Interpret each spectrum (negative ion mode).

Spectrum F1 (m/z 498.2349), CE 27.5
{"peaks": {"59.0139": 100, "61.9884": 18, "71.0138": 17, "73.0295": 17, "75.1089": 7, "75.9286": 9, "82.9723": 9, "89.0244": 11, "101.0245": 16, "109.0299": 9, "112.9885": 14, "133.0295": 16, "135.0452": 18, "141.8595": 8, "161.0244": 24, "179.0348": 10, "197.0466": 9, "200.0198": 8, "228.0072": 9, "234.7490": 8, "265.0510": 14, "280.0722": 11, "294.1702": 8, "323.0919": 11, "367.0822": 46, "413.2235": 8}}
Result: Ion formula probably C24H36NO10-.
Peak formulas, by exact mass: 59.0139 = C2H3O2-; 71.0138 = C3H3O2-; 73.0295 = C3H5O2-; 89.0244 = C3H5O3-; 101.0245 = C4H5O3-; 109.0299 = C6H5O2-; 112.9885 = C4HO4-; 133.0295 = C8H5O2-; 135.0452 = C8H7O2-; 161.0244 = C9H5O3-; 179.0348 = C9H7O4-; 197.0466 = C9H9O5-; 200.0198 = C7H6NO6-; 265.0510 = C16H9O4-

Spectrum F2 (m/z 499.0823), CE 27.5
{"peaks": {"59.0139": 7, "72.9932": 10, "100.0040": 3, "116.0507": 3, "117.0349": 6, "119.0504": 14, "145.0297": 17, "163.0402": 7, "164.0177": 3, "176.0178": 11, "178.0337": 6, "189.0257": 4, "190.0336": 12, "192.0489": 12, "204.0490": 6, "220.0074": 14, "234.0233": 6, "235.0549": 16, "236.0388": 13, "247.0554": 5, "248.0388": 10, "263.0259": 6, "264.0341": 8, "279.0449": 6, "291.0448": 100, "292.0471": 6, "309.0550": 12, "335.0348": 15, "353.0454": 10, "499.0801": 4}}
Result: Low-mass fragments fit 72.9932 C2HO3-, 59.0139 C2H3O2-.

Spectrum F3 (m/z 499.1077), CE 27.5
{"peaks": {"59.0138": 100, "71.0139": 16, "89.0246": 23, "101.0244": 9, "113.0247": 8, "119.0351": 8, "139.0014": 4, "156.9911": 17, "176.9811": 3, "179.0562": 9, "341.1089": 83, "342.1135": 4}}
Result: Low-mass fragments fit 119.0351 C4H7O4-, 113.0247 C5H5O3-, 101.0244 C4H5O3-, 89.0246 C3H5O3-, 71.0139 C3H3O2-, 59.0138 C2H3O2-. Commonly read as 89.0246 (lactate), though other structures fit.

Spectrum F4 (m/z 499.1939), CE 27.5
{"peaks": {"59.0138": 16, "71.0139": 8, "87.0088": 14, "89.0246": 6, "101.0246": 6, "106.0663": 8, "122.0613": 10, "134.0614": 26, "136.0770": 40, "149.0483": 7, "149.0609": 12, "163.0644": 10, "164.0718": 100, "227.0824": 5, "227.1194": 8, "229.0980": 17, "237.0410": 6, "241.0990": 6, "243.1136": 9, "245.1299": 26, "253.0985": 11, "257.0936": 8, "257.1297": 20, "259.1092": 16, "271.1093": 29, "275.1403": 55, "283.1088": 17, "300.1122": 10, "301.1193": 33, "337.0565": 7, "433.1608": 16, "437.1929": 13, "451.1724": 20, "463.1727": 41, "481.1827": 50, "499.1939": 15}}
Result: Tentative formulas, best first: C22H31N2O11- (score 0.63, explains 96%). Top candidate: [M-H]- of C22H32N2O11. Assuming C22H31N2O11-: peaks explained: 481.1827 C22H29N2O10-, 463.1727 C22H27N2O9-, 451.1724 C21H27N2O9-, 437.1929 C21H29N2O8-, 433.1608 C21H25N2O8-, 337.0565 C15H13O9-, 301.1193 C16H17N2O4-, 275.1403 C15H19N2O3-, 271.1093 C15H15N2O3-, 259.1092 C14H15N2O3-, 257.1297 C15H17N2O2-, 257.0936 C14H13N2O3-, 253.0985 C15H13N2O2-, 245.1299 C14H17N2O2-, 243.1136 C14H15N2O2-, 241.0990 C14H13N2O2-, 237.0410 C11H9O6-, 229.0980 C13H13N2O2-, 227.1194 C14H15N2O-, 227.0824 C13H11N2O2-, 164.0718 C9H10NO2-, 149.0609 C9H9O2-, 136.0770 C8H10NO-, 134.0614 C8H8NO-, 122.0613 C7H8NO-, 106.0663 C7H8N-, 101.0246 C4H5O3-, 89.0246 C3H5O3-, 87.0088 C3H3O3-, 71.0139 C3H3O2-, 59.0138 C2H3O2-. Precursor loses 2 H2O to 463.1727.

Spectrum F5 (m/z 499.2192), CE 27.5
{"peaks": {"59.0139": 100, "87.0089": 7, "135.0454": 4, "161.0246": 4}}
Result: Tentative formulas, best first: C24H35O11- (score 0.70, explains 100%). Top candidate: [M-H]- of C24H36O11. Assuming C24H35O11-: fragments: 87.0089 C3H3O3-, 59.0139 C2H3O2-.

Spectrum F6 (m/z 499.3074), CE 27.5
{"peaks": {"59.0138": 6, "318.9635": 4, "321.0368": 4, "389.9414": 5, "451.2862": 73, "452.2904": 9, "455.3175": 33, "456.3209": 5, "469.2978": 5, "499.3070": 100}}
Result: Tentative formulas, best first: C30H43O6- (score 0.41, explains 62%); C31H39N4O2- (score 0.14, explains 62%). Precursor loses CO2 to 455.3175. Low-mass fragments fit 59.0138 C2H3O2-.

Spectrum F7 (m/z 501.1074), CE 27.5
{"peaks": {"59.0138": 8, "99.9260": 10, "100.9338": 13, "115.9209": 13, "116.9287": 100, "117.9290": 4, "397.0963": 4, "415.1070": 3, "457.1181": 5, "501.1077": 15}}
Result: Likely inorganic or metal-containing ion.

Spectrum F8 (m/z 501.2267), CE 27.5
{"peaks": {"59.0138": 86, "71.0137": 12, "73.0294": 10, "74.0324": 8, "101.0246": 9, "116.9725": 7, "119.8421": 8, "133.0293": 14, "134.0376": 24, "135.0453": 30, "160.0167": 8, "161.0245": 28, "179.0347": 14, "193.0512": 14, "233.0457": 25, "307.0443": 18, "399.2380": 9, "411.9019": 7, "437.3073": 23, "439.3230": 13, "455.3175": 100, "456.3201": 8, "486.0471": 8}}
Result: Low-mass fragments fit 101.0246 C4H5O3-, 73.0294 C3H5O2-, 71.0137 C3H3O2-, 59.0138 C2H3O2-.

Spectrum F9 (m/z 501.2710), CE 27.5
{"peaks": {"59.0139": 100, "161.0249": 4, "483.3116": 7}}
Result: Tentative formulas, best first: C25H41O10- (score 0.84, explains 82%). Low-mass fragments fit 59.0139 C2H3O2-.

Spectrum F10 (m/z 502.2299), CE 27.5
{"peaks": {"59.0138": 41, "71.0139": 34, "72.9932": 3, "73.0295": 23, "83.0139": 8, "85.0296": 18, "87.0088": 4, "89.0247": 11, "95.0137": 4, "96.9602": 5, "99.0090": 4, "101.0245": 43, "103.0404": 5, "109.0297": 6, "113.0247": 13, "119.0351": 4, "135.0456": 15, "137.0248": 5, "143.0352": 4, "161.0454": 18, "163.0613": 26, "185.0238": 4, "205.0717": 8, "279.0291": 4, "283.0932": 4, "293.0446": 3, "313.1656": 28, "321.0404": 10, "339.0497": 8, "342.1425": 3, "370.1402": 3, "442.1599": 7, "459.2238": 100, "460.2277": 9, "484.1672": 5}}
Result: Ion C23H36NO11-, likely [M-H]- of C23H37NO11; structure open. Class: Prenol lipids.
Peak formulas, by exact mass: 59.0138 = C2H3O2-; 71.0139 = C3H3O2-; 73.0295 = C3H5O2-; 83.0139 = C4H3O2-; 85.0296 = C4H5O2-; 89.0247 = C3H5O3-; 101.0245 = C4H5O3-; 103.0404 = C4H7O3-; 109.0297 = C6H5O2-; 113.0247 = C5H5O3-; 135.0456 = C8H7O2-; 137.0248 = C7H5O3-; 161.0454 = C6H9O5-; 163.0613 = C6H11O5-; 205.0717 = C8H13O6-; 313.1656 = C16H25O6-; 459.2238 = C22H35O10- (loss of HNCO)

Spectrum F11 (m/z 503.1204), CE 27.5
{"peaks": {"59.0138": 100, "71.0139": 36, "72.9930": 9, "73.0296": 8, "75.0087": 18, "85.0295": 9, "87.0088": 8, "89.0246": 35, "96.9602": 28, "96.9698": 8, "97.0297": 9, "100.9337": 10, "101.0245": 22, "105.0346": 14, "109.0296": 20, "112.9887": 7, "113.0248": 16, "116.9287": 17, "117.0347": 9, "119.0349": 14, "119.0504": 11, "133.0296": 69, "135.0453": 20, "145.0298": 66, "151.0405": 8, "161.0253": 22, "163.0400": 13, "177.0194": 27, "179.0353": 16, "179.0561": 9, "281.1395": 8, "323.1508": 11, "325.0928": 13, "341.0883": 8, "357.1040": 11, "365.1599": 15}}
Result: Low-mass fragments fit 119.0349 C4H7O4-, 113.0248 C5H5O3-, 109.0296 C6H5O2-, 101.0245 C4H5O3-, 97.0297 C5H5O2-, 89.0246 C3H5O3-, 87.0088 C3H3O3-, 85.0295 C4H5O2-, 75.0087 C2H3O3-, 73.0296 C3H5O2-, 72.9930 C2HO3-, 71.0139 C3H3O2-, 59.0138 C2H3O2-. Commonly read as 113.0248 (hexuronic acid or hexose fragment), 89.0246 (lactate), though other structures fit.

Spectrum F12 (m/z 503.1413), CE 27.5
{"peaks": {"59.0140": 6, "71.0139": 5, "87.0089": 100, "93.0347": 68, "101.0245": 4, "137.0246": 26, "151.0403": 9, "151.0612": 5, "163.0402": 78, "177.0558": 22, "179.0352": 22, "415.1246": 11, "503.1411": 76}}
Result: Ion formula probably C21H27O14-.
Peak formulas, by exact mass: 59.0140 = C2H3O2-; 71.0139 = C3H3O2-; 87.0089 = C3H3O3-; 93.0347 = C6H5O-; 137.0246 = C7H5O3-; 151.0403 = C8H7O3-; 151.0612 = C5H11O5-; 163.0402 = C9H7O3-; 177.0558 = C10H9O3-; 179.0352 = C9H7O4-; 415.1246 = C18H23O11- (loss of C3H4O3); 503.1411 = precursor

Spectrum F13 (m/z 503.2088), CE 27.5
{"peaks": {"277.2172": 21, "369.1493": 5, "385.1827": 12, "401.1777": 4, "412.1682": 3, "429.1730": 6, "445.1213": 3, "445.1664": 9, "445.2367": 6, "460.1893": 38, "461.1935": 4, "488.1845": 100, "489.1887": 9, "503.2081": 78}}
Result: Tentative formulas, best first: C30H31O7- (score 0.21, explains 70%).

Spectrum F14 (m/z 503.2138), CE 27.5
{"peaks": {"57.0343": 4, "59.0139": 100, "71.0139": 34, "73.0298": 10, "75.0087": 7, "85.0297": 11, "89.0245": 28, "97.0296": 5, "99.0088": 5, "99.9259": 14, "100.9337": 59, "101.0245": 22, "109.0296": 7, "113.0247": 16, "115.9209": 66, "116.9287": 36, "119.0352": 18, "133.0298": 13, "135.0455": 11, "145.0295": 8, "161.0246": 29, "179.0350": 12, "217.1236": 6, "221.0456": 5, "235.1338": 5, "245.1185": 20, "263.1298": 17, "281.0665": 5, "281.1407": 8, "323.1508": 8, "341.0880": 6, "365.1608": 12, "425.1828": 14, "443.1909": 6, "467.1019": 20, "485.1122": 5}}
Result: Ion formula probably C23H35O12-.
Peak formulas, by exact mass: 57.0343 = C3H5O-; 59.0139 = C2H3O2-; 71.0139 = C3H3O2-; 73.0298 = C3H5O2-; 75.0087 = C2H3O3-; 85.0297 = C4H5O2-; 89.0245 = C3H5O3-; 97.0296 = C5H5O2-; 99.0088 = C4H3O3-; 101.0245 = C4H5O3-; 109.0296 = C6H5O2-; 113.0247 = C5H5O3-; 119.0352 = C4H7O4-; 133.0298 = C8H5O2-; 135.0455 = C8H7O2-; 145.0295 = C9H5O2-; 161.0246 = C9H5O3-; 179.0350 = C9H7O4-; 217.1236 = C14H17O2-; 221.0456 = C11H9O5-; 235.1338 = C14H19O3-; 245.1185 = C15H17O3-; 263.1298 = C15H19O4-; 281.0665 = C13H13O7-; 281.1407 = C15H21O5-; 323.1508 = C17H23O6-; 341.0880 = C15H17O9-; 365.1608 = C19H25O7-; 425.1828 = C21H29O9- (loss of C2H6O3)

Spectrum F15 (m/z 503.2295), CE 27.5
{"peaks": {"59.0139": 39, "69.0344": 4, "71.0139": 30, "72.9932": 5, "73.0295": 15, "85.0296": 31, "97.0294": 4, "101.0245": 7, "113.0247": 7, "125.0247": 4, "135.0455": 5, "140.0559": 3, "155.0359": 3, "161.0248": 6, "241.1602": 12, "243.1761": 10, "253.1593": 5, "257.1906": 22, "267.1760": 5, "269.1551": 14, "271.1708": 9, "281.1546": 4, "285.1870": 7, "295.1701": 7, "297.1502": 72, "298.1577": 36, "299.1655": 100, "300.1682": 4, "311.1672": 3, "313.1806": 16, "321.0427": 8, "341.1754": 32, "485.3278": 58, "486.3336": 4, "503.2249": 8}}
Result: Low-mass fragments fit 113.0247 C5H5O3-, 101.0245 C4H5O3-, 85.0296 C4H5O2-, 73.0295 C3H5O2-, 71.0139 C3H3O2-, 59.0139 C2H3O2-.

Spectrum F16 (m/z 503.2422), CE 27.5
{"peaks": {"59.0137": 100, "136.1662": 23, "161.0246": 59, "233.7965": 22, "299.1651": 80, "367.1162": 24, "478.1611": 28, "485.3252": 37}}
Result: Tentative formulas, best first: C31H35O6- (score 0.08, explains 51%). Low-mass fragments fit 59.0137 C2H3O2-.
